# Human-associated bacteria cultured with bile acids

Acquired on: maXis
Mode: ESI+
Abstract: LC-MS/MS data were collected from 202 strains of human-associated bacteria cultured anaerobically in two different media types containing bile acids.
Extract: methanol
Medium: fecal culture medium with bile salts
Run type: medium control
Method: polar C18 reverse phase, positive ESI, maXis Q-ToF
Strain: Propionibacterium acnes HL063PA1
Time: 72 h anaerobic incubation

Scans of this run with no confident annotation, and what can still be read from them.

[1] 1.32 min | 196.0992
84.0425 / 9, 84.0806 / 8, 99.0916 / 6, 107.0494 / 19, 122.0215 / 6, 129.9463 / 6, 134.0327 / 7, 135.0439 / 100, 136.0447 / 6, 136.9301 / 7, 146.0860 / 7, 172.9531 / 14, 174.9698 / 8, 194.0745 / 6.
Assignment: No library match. No confident formula.

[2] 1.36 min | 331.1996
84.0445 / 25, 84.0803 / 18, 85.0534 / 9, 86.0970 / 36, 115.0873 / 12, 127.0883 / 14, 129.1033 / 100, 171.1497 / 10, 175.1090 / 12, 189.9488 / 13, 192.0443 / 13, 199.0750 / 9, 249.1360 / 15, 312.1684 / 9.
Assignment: Ion formula probably C14H27N4O5+. This scan alone may not settle the call.

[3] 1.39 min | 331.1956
84.0817 / 25 <C5H10N+>, 86.0966 / 22 <C5H12N+>, 98.0237 / 14 <C4H4NO2+>, 99.0434 / 13 <C5H7O2+>, 110.0715 / 12 <C5H8N3+>, 112.0878 / 20 <C5H10N3+>, 129.1026 / 100 <C6H13N2O+>, 155.0833 / 13, 157.0963 / 11 <C7H13N2O2+>, 158.1146 / 11, 159.0988 / 15, 170.0594 / 11 <C11H8NO+>, 175.1135 / 21, 201.0847 / 10.
Assignment: C14H27N4O5+; most likely C14H26N4O5 as [M+H]+. No structure assigned. This scan alone may not settle the call. Confidence 0.71.
